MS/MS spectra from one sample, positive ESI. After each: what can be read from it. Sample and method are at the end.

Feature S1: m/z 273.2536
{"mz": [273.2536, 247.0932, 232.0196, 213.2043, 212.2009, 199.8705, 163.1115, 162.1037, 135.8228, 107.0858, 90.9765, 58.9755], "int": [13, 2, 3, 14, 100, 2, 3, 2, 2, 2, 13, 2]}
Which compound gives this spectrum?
Ranked ion formulas (unconfirmed): C15H33N2O2+, score 0.35. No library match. Retention 215 s.

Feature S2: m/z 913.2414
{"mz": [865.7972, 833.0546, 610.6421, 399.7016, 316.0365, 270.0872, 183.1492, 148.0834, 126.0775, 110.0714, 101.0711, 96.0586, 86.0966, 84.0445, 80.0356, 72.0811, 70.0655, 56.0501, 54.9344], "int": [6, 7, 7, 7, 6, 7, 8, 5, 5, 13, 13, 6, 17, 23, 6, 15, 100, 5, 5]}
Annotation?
Fragments with one fitting formula: 110.0714 C5H8N3+, 101.0711 C4H9N2O+, 86.0966 C5H12N+, 84.0445 C4H6NO+, 72.0811 C4H10N+, 70.0655 C4H8N+. Possible markers: 86.0966 (leucine or isoleucine immonium), 84.0445 (glutamate or glutamine fragment), 70.0655 (proline immonium). No confident formula. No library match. Retention 260 s.

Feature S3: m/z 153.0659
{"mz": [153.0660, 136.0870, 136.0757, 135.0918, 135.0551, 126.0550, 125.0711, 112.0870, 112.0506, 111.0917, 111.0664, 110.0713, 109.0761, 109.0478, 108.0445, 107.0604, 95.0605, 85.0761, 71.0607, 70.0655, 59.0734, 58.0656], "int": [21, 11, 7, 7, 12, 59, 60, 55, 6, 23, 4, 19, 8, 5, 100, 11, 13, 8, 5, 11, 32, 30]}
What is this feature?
C7H9N2O2+; most likely C7H8N2O2 as [M+H]+. No structure assigned. Retention 420 s.
Assigned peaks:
- 70.0655 C4H8N+ (C3HNO2 lost)
- 71.0607 C3H7N2+ (C4H2O2 lost)
- 95.0605 C5H7N2+ (C2H2O2 lost)
- 107.0604 C6H7N2+ (CH2O2 lost)
- 108.0445 C6H6NO+ (CH3NO lost)
- 109.0761 C6H9N2+ (CO2 lost)
- 125.0711 C6H9N2O+ (CO lost)
- 126.0550 C6H8NO2+ (HCN lost)
- 135.0551 C7H7N2O+ (H2O lost)
- 153.0660 C7H9N2O2+ (precursor)

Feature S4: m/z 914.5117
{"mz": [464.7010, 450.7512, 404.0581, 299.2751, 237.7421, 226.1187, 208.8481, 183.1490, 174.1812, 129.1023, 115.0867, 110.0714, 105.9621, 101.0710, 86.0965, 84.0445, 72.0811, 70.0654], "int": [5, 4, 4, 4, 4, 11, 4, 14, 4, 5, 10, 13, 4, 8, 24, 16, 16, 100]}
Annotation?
Fragments with one fitting formula: 115.0867 C5H11N2O+, 110.0714 C5H8N3+, 101.0710 C4H9N2O+, 86.0965 C5H12N+, 84.0445 C4H6NO+, 72.0811 C4H10N+, 70.0654 C4H8N+. Possible markers: 86.0965 (leucine or isoleucine immonium), 84.0445 (glutamate or glutamine fragment), 70.0654 (proline immonium). No confident formula. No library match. Retention 247 s.

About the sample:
Species: Homo sapiens
Instrument: Q Exactive
Study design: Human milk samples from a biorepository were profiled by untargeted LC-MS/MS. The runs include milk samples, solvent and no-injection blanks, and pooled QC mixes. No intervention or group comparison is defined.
Material: human milk
